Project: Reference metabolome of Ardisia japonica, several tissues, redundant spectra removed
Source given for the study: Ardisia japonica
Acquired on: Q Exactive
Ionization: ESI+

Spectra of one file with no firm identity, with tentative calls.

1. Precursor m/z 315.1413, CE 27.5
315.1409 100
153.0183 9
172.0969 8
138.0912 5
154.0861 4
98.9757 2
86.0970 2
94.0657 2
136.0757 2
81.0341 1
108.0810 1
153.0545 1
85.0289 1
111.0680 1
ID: Fragments with one fitting formula: 172.0969 C8H14NO3+, 154.0861 C8H12NO2+, 138.0912 C8H12NO+, 136.0757 C8H10NO+, 108.0810 C7H10N+, 94.0657 C6H8N+, 86.0970 C5H12N+, 85.0289 C4H5O2+. Formula: undetermined. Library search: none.

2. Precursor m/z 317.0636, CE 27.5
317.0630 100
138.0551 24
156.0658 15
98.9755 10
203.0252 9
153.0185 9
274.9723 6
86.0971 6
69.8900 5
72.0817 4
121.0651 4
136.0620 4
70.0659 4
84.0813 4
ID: Fragments with one fitting formula: 156.0658 C7H10NO3+, 138.0551 C7H8NO2+, 136.0620 C5H6N5+, 121.0651 C8H9O+, 84.0813 C5H10N+. Formula: undetermined. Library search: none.

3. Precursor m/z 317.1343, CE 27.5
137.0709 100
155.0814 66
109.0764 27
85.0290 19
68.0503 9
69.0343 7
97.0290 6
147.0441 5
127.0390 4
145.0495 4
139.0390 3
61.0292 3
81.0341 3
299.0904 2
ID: Ion C13H21N2O7+, likely [M+H]+ of C13H20N2O7; structure open. Estimated probability 0.87.
Peak assignments: 155.0814 C7H11N2O2+ | 147.0441 C9H7O2+ | 145.0495 C6H9O4+ | 137.0709 C7H9N2O+ | 127.0390 C6H7O3+ | 109.0764 C6H9N2+ | 97.0290 C5H5O2+ | 85.0290 C4H5O2+ | 69.0343 C4H5O+ | 68.0503 C4H6N+

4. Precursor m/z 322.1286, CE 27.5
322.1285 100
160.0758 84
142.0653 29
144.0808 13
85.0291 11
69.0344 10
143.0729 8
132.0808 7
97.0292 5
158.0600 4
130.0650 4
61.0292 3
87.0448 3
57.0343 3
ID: Ion C16H20NO6+, likely [M+H]+ of C16H19NO6; structure open. Estimated probability 0.86.
Peak assignments: 322.1285 C16H20NO6+ (precursor) | 160.0758 C10H10NO+ | 158.0600 C10H8NO+ | 144.0808 C10H10N+ | 142.0653 C10H8N+ | 132.0808 C9H10N+ | 130.0650 C9H8N+ | 97.0292 C5H5O2+ | 85.0291 C4H5O2+ | 69.0344 C4H5O+ | 61.0292 C2H5O2+

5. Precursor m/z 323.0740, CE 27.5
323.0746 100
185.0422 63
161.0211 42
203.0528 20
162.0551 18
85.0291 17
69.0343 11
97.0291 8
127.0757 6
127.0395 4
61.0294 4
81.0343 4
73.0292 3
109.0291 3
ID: Tentatively Benzoic acid + 1O, O-Hex, O=C(O)c1ccccc1OC1OC(CO)C(O)C(O)C1O or a related isomer (C13H16O8, [M+Na]+). Estimated probability 0.52.
Peak assignments: 323.0746 C13H16NaO8+ (precursor) | 203.0528 C6H12NaO6+ | 185.0422 C6H10NaO5+ | 161.0211 C7H6NaO3+ | 127.0757 C7H11O2+ | 127.0395 C6H7O3+ | 109.0291 C6H5O2+ | 97.0291 C5H5O2+ | 85.0291 C4H5O2+ | 81.0343 C5H5O+ | 73.0292 C3H5O2+ | 69.0343 C4H5O+ | 61.0294 C2H5O2+
Possible structures for C13H16O8 [M+Na]+ (probability): Benzoic acid + 1O, O-Hex, O=C(O)c1ccccc1OC1OC(CO)C(O)C(O)C1O, p=0.13 | glucosyl salicylate, O=C(OC1OC(CO)C(O)C(O)C1O)c1ccccc1O, p=0.06 | something else, p=0.81

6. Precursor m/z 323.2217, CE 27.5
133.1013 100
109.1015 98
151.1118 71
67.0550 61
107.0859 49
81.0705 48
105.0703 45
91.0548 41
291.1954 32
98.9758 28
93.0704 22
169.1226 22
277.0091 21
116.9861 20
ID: Ion C19H31O4+, likely [M+H]+ of C19H30O4; structure open. Estimated probability 0.77.
Peak assignments: 291.1954 C18H27O3+ loss of CH4O | 169.1226 C10H17O2+ | 151.1118 C10H15O+ | 133.1013 C10H13+ | 109.1015 C8H13+ | 107.0859 C8H11+ | 105.0703 C8H9+ | 93.0704 C7H9+ | 91.0548 C7H7+ | 81.0705 C6H9+ | 67.0550 C5H7+

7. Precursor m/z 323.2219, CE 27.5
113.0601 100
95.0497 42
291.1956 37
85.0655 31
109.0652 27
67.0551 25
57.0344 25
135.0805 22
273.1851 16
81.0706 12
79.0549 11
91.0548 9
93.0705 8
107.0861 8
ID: Tentatively the lipid FA 18:4;O2 methyl ester (C19H30O4, [M+H]+). Estimated probability 0.54.
Peak assignments: 291.1956 C18H27O3+ loss of CH4O | 273.1851 C18H25O2+ loss of CH6O2 | 135.0805 C9H11O+ | 113.0601 C6H9O2+ | 109.0652 C7H9O+ | 107.0861 C8H11+ | 95.0497 C6H7O+ | 93.0705 C7H9+ | 91.0548 C7H7+ | 85.0655 C5H9O+ | 81.0706 C6H9+ | 79.0549 C6H7+ | 67.0551 C5H7+ | 57.0344 C3H5O+

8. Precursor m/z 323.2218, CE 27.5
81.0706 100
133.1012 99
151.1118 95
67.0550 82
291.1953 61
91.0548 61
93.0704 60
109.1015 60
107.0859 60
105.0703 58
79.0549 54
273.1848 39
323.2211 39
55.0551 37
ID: Tentatively the lipid FA 18:4;O2 methyl ester (C19H30O4, [M+H]+). Estimated probability 0.52.
Peak assignments: 323.2211 C19H31O4+ (precursor) | 291.1953 C18H27O3+ loss of CH4O | 273.1848 C18H25O2+ loss of CH6O2 | 151.1118 C10H15O+ | 133.1012 C10H13+ | 109.1015 C8H13+ | 107.0859 C8H11+ | 105.0703 C8H9+ | 93.0704 C7H9+ | 91.0548 C7H7+ | 81.0706 C6H9+ | 79.0549 C6H7+ | 67.0550 C5H7+ | 55.0551 C4H7+

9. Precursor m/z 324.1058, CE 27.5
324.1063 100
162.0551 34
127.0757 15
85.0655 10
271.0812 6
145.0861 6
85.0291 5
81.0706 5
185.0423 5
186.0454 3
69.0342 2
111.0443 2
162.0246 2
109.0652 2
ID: Fragments with one fitting formula: 145.0861 C7H13O3+, 127.0757 C7H11O2+, 111.0443 C6H7O2+, 109.0652 C7H9O+. Formula: undetermined. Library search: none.

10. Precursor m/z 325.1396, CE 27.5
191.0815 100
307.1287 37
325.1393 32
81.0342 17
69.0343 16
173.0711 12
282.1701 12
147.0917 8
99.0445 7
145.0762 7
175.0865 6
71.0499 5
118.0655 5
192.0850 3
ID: Likely Quinoxalinedione + 2Methyl +, Cc1cc2[nH]c(=O)c(=O)n(CC(O)C(O)C(O)CO)c2cc1C (C15H20N2O6, [M+H]+). Estimated probability 0.83.
Peak assignments: 325.1393 C15H21N2O6+ (precursor) | 307.1287 C15H19N2O5+ loss of H2O | 191.0815 C10H11N2O2+ | 175.0865 C10H11N2O+ | 173.0711 C10H9N2O+ | 147.0917 C9H11N2+ | 145.0762 C9H9N2+ | 118.0655 C8H8N+ | 99.0445 C5H7O2+ | 81.0342 C5H5O+ | 71.0499 C4H7O+ | 69.0343 C4H5O+
Possible structures for C15H20N2O6 [M+H]+ (probability): Quinoxalinedione + 2Methyl +, Cc1cc2[nH]c(=O)c(=O)n(CC(O)C(O)C(O)CO)c2cc1C, p=0.83 | something else, p=0.17

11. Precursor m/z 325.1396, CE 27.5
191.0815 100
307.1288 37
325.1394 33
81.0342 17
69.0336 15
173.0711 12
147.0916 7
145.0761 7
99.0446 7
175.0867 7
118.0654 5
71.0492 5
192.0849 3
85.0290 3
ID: Likely Quinoxalinedione + 2Methyl +, Cc1cc2[nH]c(=O)c(=O)n(CC(O)C(O)C(O)CO)c2cc1C (C15H20N2O6, [M+H]+). Estimated probability 0.83.
Peak assignments: 325.1394 C15H21N2O6+ (precursor) | 307.1288 C15H19N2O5+ loss of H2O | 191.0815 C10H11N2O2+ | 175.0867 C10H11N2O+ | 173.0711 C10H9N2O+ | 147.0916 C9H11N2+ | 145.0761 C9H9N2+ | 118.0654 C8H8N+ | 99.0446 C5H7O2+ | 81.0342 C5H5O+ | 71.0492 C4H7O+ | 69.0336 C4H5O+
Possible structures for C15H20N2O6 [M+H]+ (probability): Quinoxalinedione + 2Methyl +, Cc1cc2[nH]c(=O)c(=O)n(CC(O)C(O)C(O)CO)c2cc1C, p=0.83 | something else, p=0.17

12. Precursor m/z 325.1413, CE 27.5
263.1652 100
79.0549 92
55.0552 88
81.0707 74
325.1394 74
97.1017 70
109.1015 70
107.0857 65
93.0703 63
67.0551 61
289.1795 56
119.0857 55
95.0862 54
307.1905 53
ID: Fragments with one fitting formula: 119.0857 C9H11+, 109.1015 C8H13+, 107.0857 C8H11+, 97.1017 C7H13+, 93.0703 C7H9+. Formula: undetermined. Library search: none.

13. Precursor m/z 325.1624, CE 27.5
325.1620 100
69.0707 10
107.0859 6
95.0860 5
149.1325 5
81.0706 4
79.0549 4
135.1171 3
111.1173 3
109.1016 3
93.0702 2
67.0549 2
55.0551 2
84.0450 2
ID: Ion C15H26NaO6+, likely [M+Na]+ of C15H26O6; structure open. Estimated probability 0.76.
Peak assignments: 325.1620 C15H26NaO6+ (precursor) | 149.1325 C11H17+ | 135.1171 C10H15+ | 111.1173 C8H15+ | 109.1016 C8H13+ | 107.0859 C8H11+ | 95.0860 C7H11+ | 93.0702 C7H9+ | 81.0706 C6H9+ | 79.0549 C6H7+ | 69.0707 C5H9+ | 67.0549 C5H7+ | 55.0551 C4H7+

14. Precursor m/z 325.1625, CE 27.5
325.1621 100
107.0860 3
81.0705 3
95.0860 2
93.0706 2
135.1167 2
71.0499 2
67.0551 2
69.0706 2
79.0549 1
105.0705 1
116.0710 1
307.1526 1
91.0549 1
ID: Neutral losses: H2O to 307.1526. Fragments with one fitting formula: 135.1167 C10H15+, 116.0710 C5H10NO2+, 107.0860 C8H11+, 105.0705 C8H9+, 95.0860 C7H11+. Formula: undetermined. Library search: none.

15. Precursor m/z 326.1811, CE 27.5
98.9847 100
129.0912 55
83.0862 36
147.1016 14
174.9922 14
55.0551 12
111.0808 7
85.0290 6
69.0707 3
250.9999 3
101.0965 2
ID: Ion formula probably C13H28NO8+. This spectrum alone may not be enough to confirm it. Estimated probability 0.65.
Peak assignments: 147.1016 C7H15O3+ | 129.0912 C7H13O2+ | 111.0808 C7H11O+ | 85.0290 C4H5O2+ | 83.0862 C6H11+ | 55.0551 C4H7+
